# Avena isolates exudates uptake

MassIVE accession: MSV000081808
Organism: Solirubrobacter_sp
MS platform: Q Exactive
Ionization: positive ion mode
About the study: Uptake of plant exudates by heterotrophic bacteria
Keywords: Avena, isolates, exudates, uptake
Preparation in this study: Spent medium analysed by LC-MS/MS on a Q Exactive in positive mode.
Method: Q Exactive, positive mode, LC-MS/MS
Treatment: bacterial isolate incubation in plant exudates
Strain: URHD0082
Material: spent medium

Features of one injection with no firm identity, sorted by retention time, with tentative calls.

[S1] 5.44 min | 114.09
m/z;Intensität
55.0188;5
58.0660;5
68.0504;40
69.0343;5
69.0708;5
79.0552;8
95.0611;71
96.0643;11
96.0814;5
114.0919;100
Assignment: Small ions: 96.0814 C6H10N+, 68.0504 C4H6N+, 58.0660 C3H8N+.

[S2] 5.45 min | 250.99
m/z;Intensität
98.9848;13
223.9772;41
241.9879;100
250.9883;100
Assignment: Likely inorganic or metal-containing ion.

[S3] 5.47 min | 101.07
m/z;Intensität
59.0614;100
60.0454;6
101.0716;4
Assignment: Small ions: 60.0454 C2H6NO+, 59.0614 C2H7N2+.

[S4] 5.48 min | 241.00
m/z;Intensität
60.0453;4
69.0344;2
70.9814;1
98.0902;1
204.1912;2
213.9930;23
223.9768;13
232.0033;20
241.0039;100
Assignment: Small ions: 69.0344 C4H5O+.

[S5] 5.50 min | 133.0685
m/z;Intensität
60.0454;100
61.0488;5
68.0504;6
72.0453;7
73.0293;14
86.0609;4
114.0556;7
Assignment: The ion is C5H10NO3+. The selected precursor is its M+1 isotope peak.

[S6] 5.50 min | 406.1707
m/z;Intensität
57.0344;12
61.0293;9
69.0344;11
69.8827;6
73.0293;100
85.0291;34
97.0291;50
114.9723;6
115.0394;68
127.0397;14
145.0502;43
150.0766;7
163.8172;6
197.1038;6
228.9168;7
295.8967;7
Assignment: Small ions: 127.0397 C6H7O3+, 115.0394 C5H7O3+, 97.0291 C5H5O2+, 85.0291 C4H5O2+, 73.0293 C3H5O2+, 69.0344 C4H5O+, 61.0293 C2H5O2+, 57.0344 C3H5O+.

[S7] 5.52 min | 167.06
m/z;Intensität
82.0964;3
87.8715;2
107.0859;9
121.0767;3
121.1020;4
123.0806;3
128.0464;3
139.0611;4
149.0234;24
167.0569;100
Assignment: No annotation.

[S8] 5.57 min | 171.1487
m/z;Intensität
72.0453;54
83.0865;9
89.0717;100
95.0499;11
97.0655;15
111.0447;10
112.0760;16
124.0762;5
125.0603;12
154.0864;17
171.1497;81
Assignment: Small ions: 97.0655 C6H9O+, 89.0717 C3H9N2O+, 83.0865 C6H11+, 72.0453 C3H6NO+.

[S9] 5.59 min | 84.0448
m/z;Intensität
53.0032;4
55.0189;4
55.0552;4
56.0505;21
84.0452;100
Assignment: Small ions: 56.0505 C3H6N+, 55.0189 C3H3O+.

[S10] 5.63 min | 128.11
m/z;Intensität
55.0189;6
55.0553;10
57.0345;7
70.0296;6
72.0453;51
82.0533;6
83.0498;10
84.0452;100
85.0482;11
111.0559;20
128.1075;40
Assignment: Small ions: 57.0345 C3H5O+, 55.0553 C4H7+, 55.0189 C3H3O+.

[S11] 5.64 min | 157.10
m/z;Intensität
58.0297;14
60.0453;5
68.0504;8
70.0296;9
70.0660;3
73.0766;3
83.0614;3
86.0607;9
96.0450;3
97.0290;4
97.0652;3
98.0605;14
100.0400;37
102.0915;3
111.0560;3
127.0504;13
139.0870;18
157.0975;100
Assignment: Small ions: 83.0614 C4H7N2+, 70.0660 C4H8N+, 68.0504 C4H6N+, 60.0453 C2H6NO+, 58.0297 C2H4NO+.

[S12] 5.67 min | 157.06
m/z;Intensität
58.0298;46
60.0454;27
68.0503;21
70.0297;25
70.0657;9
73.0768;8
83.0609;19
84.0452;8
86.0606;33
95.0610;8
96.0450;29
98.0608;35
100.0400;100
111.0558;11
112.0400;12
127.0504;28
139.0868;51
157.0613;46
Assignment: Small ions: 127.0504 C5H7N2O2+, 112.0400 C5H6NO2+, 111.0558 C5H7N2O+, 100.0400 C4H6NO2+, 98.0608 C5H8NO+, 96.0450 C5H6NO+, 95.0610 C5H7N2+, 86.0606 C4H8NO+, 84.0452 C4H6NO+, 83.0609 C4H7N2+, 73.0768 C3H9N2+, 70.0657 C4H8N+, 70.0297 C3H4NO+, 68.0503 C4H6N+, 60.0454 C2H6NO+, 58.0298 C2H4NO+.

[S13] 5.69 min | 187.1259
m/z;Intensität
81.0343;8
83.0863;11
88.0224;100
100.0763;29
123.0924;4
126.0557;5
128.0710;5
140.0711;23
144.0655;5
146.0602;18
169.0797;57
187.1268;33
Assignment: Small ions: 83.0863 C6H11+.

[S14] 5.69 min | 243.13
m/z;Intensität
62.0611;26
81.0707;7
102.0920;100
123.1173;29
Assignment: Small ions: 102.0920 C5H12NO+, 62.0611 C2H8NO+.

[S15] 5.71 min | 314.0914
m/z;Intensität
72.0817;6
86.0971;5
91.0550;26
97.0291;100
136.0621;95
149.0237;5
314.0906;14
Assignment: Small ions: 97.0291 C5H5O2+, 91.0550 C7H7+, 86.0971 C5H12N+, 72.0817 C4H10N+.

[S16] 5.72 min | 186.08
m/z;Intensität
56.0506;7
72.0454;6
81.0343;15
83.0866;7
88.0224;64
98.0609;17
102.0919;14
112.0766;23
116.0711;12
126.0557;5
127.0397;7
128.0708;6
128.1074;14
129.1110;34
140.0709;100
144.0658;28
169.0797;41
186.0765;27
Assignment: Small ions: 83.0866 C6H11+, 56.0506 C3H6N+.

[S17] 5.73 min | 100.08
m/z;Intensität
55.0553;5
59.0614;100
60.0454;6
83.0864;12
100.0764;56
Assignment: No confident match or formula.

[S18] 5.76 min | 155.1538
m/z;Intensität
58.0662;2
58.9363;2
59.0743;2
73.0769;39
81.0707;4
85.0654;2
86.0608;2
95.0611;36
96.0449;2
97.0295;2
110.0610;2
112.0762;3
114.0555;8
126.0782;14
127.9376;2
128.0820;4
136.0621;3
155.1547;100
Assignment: Small ions: 81.0707 C6H9+, 73.0769 C3H9N2+.

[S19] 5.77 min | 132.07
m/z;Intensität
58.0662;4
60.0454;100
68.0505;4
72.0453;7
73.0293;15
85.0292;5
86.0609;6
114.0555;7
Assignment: Not annotated.

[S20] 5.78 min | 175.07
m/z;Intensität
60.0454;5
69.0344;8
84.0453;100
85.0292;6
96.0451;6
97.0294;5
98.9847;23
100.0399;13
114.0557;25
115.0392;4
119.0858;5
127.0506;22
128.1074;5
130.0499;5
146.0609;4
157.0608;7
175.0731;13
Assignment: Small ions: 157.0608 C6H9N2O3+, 127.0506 C5H7N2O2+, 100.0399 C4H6NO2+, 60.0454 C2H6NO+.

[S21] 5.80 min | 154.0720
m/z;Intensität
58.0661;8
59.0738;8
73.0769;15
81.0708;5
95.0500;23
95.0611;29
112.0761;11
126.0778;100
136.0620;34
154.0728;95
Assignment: No confident match or formula.

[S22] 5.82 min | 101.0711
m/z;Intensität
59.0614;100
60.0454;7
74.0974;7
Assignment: Small ions: 60.0454 C2H6NO+, 59.0614 C2H7N2+.

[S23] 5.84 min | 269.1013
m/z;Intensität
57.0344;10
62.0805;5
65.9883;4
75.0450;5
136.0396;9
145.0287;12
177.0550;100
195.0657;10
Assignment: Small ions: 75.0450 C3H7O2+, 57.0344 C3H5O+.

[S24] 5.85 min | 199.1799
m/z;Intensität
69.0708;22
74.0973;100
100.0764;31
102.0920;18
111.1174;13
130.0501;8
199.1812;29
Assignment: Small ions: 111.1174 C8H15+, 102.0920 C5H12NO+, 100.0764 C5H10NO+, 74.0973 C4H12N+, 69.0708 C5H9+.

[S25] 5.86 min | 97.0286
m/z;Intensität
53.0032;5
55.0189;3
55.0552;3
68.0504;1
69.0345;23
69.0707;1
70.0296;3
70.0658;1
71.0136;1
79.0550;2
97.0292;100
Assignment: Small ions: 71.0136 C3H3O2+, 69.0345 C4H5O+, 55.0189 C3H3O+.
